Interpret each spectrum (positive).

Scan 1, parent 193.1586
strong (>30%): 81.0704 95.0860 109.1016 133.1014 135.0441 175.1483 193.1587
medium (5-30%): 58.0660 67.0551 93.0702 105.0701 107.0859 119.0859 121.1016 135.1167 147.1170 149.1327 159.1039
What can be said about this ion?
Ion C13H21O+, likely [M+H]+ of C13H20O; structure open. Observed at 7.1 min.
Peaks: 193.1587 C13H21O+ (precursor); 175.1483 C13H19+ loss of H2O; 149.1327 C11H17+ loss of C2H4O; 147.1170 C11H15+ loss of C2H6O; 135.1167 C10H15+ loss of C3H6O; 133.1014 C10H13+ loss of C3H8O; 121.1016 C9H13+ loss of C4H8O; 119.0859 C9H11+ loss of C4H10O; 109.1016 C8H13+ loss of C5H8O; 107.0859 C8H11+ loss of C5H10O; 105.0701 C8H9+ loss of C5H12O; 95.0860 C7H11+ loss of C6H10O; 93.0702 C7H9+ loss of C6H12O; 81.0704 C6H9+ loss of C7H12O; 67.0551 C5H7+ loss of C8H14O

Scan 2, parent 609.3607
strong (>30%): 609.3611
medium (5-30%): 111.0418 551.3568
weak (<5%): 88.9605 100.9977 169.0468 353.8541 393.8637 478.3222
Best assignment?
Best ion formula, uncertain: C31H54NaO10+. Observed at 6.9 min.
Ranked candidates for C31H54O10 [M+Na]+: CCCCCCCCCc1ccc(OCCOCCOCCOCCOCCOCCOCCOCC(=O)O)cc1 (0.09); CCCCCC1CCCCCCCCCC(=O)OC2C(O)C(C)OC(OC3C(C)OC(O1)C1OC(C)(C)OC31)C2O (0.04); not listed (0.87)
Peaks: 609.3611 C31H54NaO10+ (precursor); 551.3568 C29H52NaO8+ loss of C2H2O2; 169.0468 C6H10NaO4+; 111.0418 C4H8NaO2+

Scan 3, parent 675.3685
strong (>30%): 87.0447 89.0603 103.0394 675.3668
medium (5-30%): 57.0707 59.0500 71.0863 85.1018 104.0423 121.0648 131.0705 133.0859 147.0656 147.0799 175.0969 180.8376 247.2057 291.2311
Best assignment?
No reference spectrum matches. No confident formula. Low-mass fragments fit 147.0656 C6H11O4+, 133.0859 C6H13O3+, 131.0705 C6H11O3+, 121.0648 C8H9O+, 103.0394 C4H7O3+, 89.0603 C4H9O2+, 87.0447 C4H7O2+, 85.1018 C6H13+. Commonly read as 89.0603 (polyethylene glycol unit), though other structures fit. Observed at 6.9 min.

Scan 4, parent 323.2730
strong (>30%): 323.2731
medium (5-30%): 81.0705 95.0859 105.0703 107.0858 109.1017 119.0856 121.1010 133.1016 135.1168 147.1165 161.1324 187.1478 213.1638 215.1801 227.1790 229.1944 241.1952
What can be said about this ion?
Best ion formula, uncertain: C24H35+. Observed at 6.6 min.
Peaks: 323.2731 C24H35+ (precursor); 241.1952 C18H25+ loss of C6H10; 227.1790 C17H23+ loss of C7H12; 215.1801 C16H23+ loss of C8H12; 213.1638 C16H21+ loss of C8H14; 187.1478 C14H19+ loss of C10H16; 161.1324 C12H17+ loss of C12H18; 147.1165 C11H15+ loss of C13H20; 135.1168 C10H15+ loss of C14H20; 133.1016 C10H13+ loss of C14H22; 121.1010 C9H13+; 119.0856 C9H11+; 109.1017 C8H13+; 107.0858 C8H11+; 105.0703 C8H9+; 95.0859 C7H11+; 81.0705 C6H9+

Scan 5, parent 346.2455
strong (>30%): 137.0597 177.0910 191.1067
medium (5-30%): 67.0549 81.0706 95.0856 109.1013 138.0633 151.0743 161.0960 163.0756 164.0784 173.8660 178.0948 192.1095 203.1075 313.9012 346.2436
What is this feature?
Composition C22H33O3+; not identified further. The selected precursor is its M+1 isotope peak. Observed at 6.5 min.

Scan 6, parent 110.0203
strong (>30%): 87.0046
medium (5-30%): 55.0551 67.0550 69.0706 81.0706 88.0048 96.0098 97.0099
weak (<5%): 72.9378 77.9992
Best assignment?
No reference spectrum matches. No confident formula. Observed at 6.9 min.

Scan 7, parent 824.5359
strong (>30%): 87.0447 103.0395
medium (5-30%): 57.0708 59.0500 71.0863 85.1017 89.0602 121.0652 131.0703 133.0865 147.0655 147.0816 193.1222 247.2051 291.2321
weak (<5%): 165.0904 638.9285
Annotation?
Tentatively CCCCCCCCCc1ccc(OCCOCCOCCOCCOCCOCCOCCOCCOCCOCCOCCOCCOCC(=O)O)cc1 (C41H74O15, [M+NH4]+). Likely class: Phenol ethers. Observed at 6.8 min.
Ranked candidates for C41H74O15 [M+NH4]+: CCCCCCCCCc1ccc(OCCOCCOCCOCCOCCOCCOCCOCCOCCOCCOCCOCCOCC(=O)O)cc1 (0.64); CCC(C)CCC(CC)c1ccc(OCCOCCOCCOCCOCCOCCOCCOCCOCCOCCOCCOCCOCC(=O)O)cc1 (0.06); CCCCCCCCc1ccc(OCCOCCOCCOCCOCCOCCOCCOCCOCCOCCOCCOCCOCC(=O)OC)cc1 (0.03); not listed (0.27)
Peaks: 291.2321 C19H31O2+; 193.1222 C12H17O2+; 147.0816 C10H11O+; 147.0655 C6H11O4+; 133.0865 C6H13O3+; 131.0703 C6H11O3+; 121.0652 C8H9O+; 103.0395 C4H7O3+; 89.0602 C4H9O2+; 87.0447 C4H7O2+; 85.1017 C6H13+; 71.0863 C5H11+; 59.0500 C3H7O+; 57.0708 C4H9+

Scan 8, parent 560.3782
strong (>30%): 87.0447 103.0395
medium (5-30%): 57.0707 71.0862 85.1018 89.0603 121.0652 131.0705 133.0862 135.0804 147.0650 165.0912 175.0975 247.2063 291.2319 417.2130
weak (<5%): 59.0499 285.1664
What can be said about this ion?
Tentatively CCCCCCCCCc1ccc(OCCOCCOCCOCCOCCOCCOCC(=O)O)cc1 or a related isomer (C29H50O9, [M+NH4]+). Observed at 6.8 min.
Ranked candidates for C29H50O9 [M+NH4]+: CCCCCCCCCc1ccc(OCCOCCOCCOCCOCCOCCOCC(=O)O)cc1 (0.36); CCC(C)CCC(CC)c1ccc(OCCOCCOCCOCCOCCOCCOCC(=O)O)cc1 (0.08); not listed (0.56)
Peaks: 417.2130 C20H33O9+ loss of C9H21N; 291.2319 C19H31O2+; 247.2063 C17H27O+; 175.0975 C8H15O4+; 165.0912 C10H13O2+; 147.0650 C6H11O4+; 135.0804 C9H11O+; 133.0862 C6H13O3+; 131.0705 C6H11O3+; 121.0652 C8H9O+; 103.0395 C4H7O3+; 89.0603 C4H9O2+; 87.0447 C4H7O2+; 85.1018 C6H13+; 71.0862 C5H11+; 59.0499 C3H7O+; 57.0707 C4H9+

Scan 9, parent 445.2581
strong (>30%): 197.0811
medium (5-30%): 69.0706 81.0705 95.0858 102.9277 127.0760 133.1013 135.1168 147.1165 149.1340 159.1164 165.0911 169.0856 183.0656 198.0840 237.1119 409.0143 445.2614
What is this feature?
Best ion formula, uncertain: C26H37O6+. Observed at 7.0 min.
Peaks: 445.2614 C26H37O6+ (precursor); 237.1119 C13H17O4+; 197.0811 C10H13O4+; 183.0656 C9H11O4+; 169.0856 C9H13O3+; 165.0911 C10H13O2+; 159.1164 C12H15+; 147.1165 C11H15+; 135.1168 C10H15+; 133.1013 C10H13+; 127.0760 C7H11O2+; 95.0858 C7H11+; 81.0705 C6H9+; 69.0706 C5H9+

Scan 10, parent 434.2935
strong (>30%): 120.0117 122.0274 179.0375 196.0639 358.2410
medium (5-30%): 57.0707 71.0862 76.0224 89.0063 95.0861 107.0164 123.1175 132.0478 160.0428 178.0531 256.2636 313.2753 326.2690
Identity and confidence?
Tentatively CCCCCCCCCCCCCCCC(=O)NC(CSCC(O)CO)C(=O)O or a related isomer (C22H43NO5S, [M+H]+). Observed at 6.8 min.
Ranked candidates for C22H43NO5S [M+H]+: CCCCCCCCCCCCCCCC(=O)NC(CSCC(O)CO)C(=O)O (0.51); CCCCCCCCCCCCCCCC(=O)NC(CSC(CO)CO)C(=O)O (0.09); not listed (0.40)
Peaks: 358.2410 C19H36NO3S+ loss of C3H8O2; 326.2690 C19H36NO3+ loss of C3H8O2S; 313.2753 C19H37O3+ loss of C3H7NO2S; 256.2636 C16H34NO+ loss of C6H10O4S; 196.0639 C6H14NO4S+; 179.0375 C6H11O4S+; 178.0531 C6H12NO3S+; 160.0428 C6H10NO2S+; 132.0478 C5H10NOS+; 123.1175 C9H15+; 122.0274 C3H8NO2S+; 120.0117 C3H6NO2S+; 107.0164 C3H7O2S+; 95.0861 C7H11+; 89.0063 C3H5OS+; 76.0224 C2H6NS+; 71.0862 C5H11+; 57.0707 C4H9+

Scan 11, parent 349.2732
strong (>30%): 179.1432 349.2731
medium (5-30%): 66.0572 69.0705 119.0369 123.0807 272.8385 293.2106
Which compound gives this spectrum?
Ion C22H37O3+, likely [M+H]+ of C22H36O3; structure open. Observed at 7.0 min.
Ranked candidates for C22H36O3 [M+H]+: 12,15-Epoxy-13,14-dimethyleicosa-10,12,14-trienoic acid, CCCCCc1oc(C=CCCCCCCCCC(=O)O)c(C)c1C (0.38); not listed (0.62)
Peaks: 349.2731 C22H37O3+ (precursor); 179.1432 C12H19O+ loss of C10H18O2; 123.0807 C8H11O+; 69.0705 C5H9+

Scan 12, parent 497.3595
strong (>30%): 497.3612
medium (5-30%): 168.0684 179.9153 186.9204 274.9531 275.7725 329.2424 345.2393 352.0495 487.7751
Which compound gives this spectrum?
Best ion formula, uncertain: C30H50NaO4+. This scan alone may not settle the call. Observed at 6.7 min.

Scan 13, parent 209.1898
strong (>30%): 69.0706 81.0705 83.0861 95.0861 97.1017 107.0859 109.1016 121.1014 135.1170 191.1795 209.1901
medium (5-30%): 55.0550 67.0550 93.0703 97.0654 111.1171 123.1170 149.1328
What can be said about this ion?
Ion C14H25O+, likely [M+H-H2O]+ of C14H26O2; structure open. Observed at 6.9 min.
Peaks: 209.1901 C14H25O+ (precursor); 191.1795 C14H23+ loss of H2O; 149.1328 C11H17+ loss of C3H8O; 135.1170 C10H15+ loss of C4H10O; 123.1170 C9H15+ loss of C5H10O; 121.1014 C9H13+ loss of C5H12O; 111.1171 C8H15+ loss of C6H10O; 109.1016 C8H13+ loss of C6H12O; 107.0859 C8H11+ loss of C6H14O; 97.1017 C7H13+ loss of C7H12O; 97.0654 C6H9O+ loss of C8H16; 95.0861 C7H11+ loss of C7H14O; 93.0703 C7H9+ loss of C7H16O; 83.0861 C6H11+ loss of C8H14O; 81.0705 C6H9+ loss of C8H16O; 69.0706 C5H9+ loss of C9H16O; 67.0550 C5H7+ loss of C9H18O; 55.0550 C4H7+ loss of C10H18O

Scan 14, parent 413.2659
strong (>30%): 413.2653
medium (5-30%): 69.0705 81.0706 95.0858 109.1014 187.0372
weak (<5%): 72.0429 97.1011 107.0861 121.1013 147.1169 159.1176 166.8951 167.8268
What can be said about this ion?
Best ion formula, uncertain: C24H38NaO4+. Observed at 6.5 min.
Peaks: 413.2653 C24H38NaO4+ (precursor); 187.0372 C9H8NaO3+; 159.1176 C12H15+; 147.1169 C11H15+; 121.1013 C9H13+; 109.1014 C8H13+; 107.0861 C8H11+; 97.1011 C7H13+; 95.0858 C7H11+; 81.0706 C6H9+; 69.0705 C5H9+

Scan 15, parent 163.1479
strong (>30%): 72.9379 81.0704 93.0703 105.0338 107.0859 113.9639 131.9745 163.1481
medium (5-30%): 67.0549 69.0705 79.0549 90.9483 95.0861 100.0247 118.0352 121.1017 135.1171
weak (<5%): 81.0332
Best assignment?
Best ion formula, uncertain: C12H19+. Observed at 6.6 min.

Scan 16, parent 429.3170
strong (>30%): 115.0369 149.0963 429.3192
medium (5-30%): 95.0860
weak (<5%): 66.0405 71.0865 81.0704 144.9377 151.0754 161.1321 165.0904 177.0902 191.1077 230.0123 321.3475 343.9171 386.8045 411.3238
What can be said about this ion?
Ion C22H46NaO6+, likely [M+Na]+ of C22H46O6; structure open. Observed at 6.8 min.
Peaks: 429.3192 C22H46NaO6+ (precursor); 165.0904 C10H13O2+; 161.1321 C12H17+; 151.0754 C9H11O2+; 149.0963 C10H13O+; 115.0369 C3H8NaO3+; 95.0860 C7H11+; 81.0704 C6H9+; 71.0865 C5H11+

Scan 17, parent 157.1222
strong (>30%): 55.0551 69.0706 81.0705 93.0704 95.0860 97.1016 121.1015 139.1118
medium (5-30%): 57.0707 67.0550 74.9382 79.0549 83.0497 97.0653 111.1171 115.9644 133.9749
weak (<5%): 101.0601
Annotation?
Tentatively Delta-nonalactone, CCCCC1CCCC(=O)O1 or a related isomer (C9H16O2, [M+H]+). Observed at 6.9 min.
Ranked candidates for C9H16O2 [M+H]+: Delta-nonalactone, CCCCC1CCCC(=O)O1 (0.28); -Nonanolactone, CCCCCC1CCC(=O)O1 (0.14); 3-Methyl-4-octanolide, CCCCC1OC(=O)CC1C (0.05); 4-Hydroxynonenal, CCCCCC(O)C=CC=O (0.03); not listed (0.50)
Peaks: 139.1118 C9H15O+ loss of H2O; 121.1015 C9H13+ loss of 2 H2O; 111.1171 C8H15+ loss of CH2O2; 101.0601 C5H9O2+ loss of C4H8; 97.1016 C7H13+ loss of C2H4O2; 97.0653 C6H9O+ loss of C3H8O; 95.0860 C7H11+ loss of C2H6O2; 93.0704 C7H9+ loss of C2H8O2; 83.0497 C5H7O+ loss of C4H10O; 81.0705 C6H9+ loss of C3H8O2; 79.0549 C6H7+ loss of C3H10O2; 69.0706 C5H9+ loss of C4H8O2; 67.0550 C5H7+ loss of C4H10O2; 57.0707 C4H9+ loss of C5H8O2; 55.0551 C4H7+ loss of C5H10O2

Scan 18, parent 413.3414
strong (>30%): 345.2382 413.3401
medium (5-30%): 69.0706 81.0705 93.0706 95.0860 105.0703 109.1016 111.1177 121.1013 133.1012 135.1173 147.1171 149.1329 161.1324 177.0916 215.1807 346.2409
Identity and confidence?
Composition C28H45O2+; not identified further. This scan alone may not settle the call. Observed at 7.0 min.

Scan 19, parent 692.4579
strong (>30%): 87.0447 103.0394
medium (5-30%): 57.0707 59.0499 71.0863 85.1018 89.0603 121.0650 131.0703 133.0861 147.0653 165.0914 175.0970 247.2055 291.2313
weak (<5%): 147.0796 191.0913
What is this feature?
Tentatively CCCCCCCCCc1ccc(OCCOCCOCCOCCOCCOCCOCCOCCOCCOCC(=O)O)cc1 or a related isomer (C35H62O12, [M+NH4]+). Observed at 6.8 min.
Ranked candidates for C35H62O12 [M+NH4]+: CCCCCCCCCc1ccc(OCCOCCOCCOCCOCCOCCOCCOCCOCCOCC(=O)O)cc1 (0.42); CCC(C)CCC(CC)c1ccc(OCCOCCOCCOCCOCCOCCOCCOCCOCCOCC(=O)O)cc1 (0.06); not listed (0.52)
Peaks: 247.2055 C17H27O+; 191.0913 C8H15O5+; 175.0970 C8H15O4+; 165.0914 C10H13O2+; 147.0653 C6H11O4+; 133.0861 C6H13O3+; 131.0703 C6H11O3+; 121.0650 C8H9O+; 103.0394 C4H7O3+; 89.0603 C4H9O2+; 87.0447 C4H7O2+; 85.1018 C6H13+; 71.0863 C5H11+; 59.0499 C3H7O+; 57.0707 C4H9+

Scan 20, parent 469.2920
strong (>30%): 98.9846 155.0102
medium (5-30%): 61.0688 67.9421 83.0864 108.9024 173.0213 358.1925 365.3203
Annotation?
A weak lead: LPG O-16:1, C22H45O8P, [M+H]+. Observed at 6.6 min.
Peaks: 173.0213 C3H10O6P+; 155.0102 C3H8O5P+; 98.9846 H4O4P+; 83.0864 C6H11+

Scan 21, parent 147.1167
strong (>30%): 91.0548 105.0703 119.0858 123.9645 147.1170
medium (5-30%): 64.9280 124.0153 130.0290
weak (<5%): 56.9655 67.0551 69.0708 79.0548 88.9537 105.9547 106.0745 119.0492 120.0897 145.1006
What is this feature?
Best ion formula, uncertain: C11H15+. This scan alone may not settle the call. Observed at 6.5 min.
Peaks: 147.1170 C11H15+ (precursor); 119.0858 C9H11+ loss of C2H4; 105.0703 C8H9+ loss of C3H6; 91.0548 C7H7+ loss of C4H8; 79.0548 C6H7+ loss of C5H8; 69.0708 C5H9+ loss of C6H6; 67.0551 C5H7+ loss of C6H8

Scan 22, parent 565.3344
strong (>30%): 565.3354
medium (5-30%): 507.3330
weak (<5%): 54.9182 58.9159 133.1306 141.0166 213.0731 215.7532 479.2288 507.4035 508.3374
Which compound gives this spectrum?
Best ion formula, uncertain: C29H50NaO9+. Observed at 6.9 min.
Ranked candidates for C29H50O9 [M+Na]+: CCCCCCCCCc1ccc(OCCOCCOCCOCCOCCOCCOCC(=O)O)cc1 (0.30); CCC(C)CCC(CC)c1ccc(OCCOCCOCCOCCOCCOCCOCC(=O)O)cc1 (0.06); not listed (0.64)
Peaks: 565.3354 C29H50NaO9+ (precursor); 507.3330 C29H47O7+ loss of H3NaO2; 213.0731 C8H14NaO5+; 141.0166 C4H6NaO4+

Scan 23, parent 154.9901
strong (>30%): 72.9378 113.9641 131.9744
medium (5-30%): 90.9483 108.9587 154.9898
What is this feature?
Reads as inorganic or metal-containing ion. Observed at 6.9 min.

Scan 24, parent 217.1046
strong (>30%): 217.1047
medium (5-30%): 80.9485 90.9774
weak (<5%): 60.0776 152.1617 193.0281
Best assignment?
Reads as inorganic or metal-containing ion. This scan alone may not settle the call. Observed at 7.1 min.

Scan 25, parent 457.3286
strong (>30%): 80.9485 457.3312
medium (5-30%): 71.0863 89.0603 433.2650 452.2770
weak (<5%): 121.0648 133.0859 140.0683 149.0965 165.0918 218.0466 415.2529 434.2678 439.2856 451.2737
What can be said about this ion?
Composition C27H46NaO4+; not identified further. Another ion of the same compound would help confirm this. Observed at 6.7 min.

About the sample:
Organism or sample type: Rattus norvegicus
Instrument: Q Exactive
Strain: Sprague Dawley
Time: time point 3
Material: feces
Method: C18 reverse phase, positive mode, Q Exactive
Extract: methanol-water methanol-water (1:1)
Sleep: ad libitum
Latitude and longitude as deposited: 42.06 N, 87.67 W
Treatment: prebiotic diet (GOS and polydextrose)
Title: ONR Primary - Stool and Plasma
Keywords: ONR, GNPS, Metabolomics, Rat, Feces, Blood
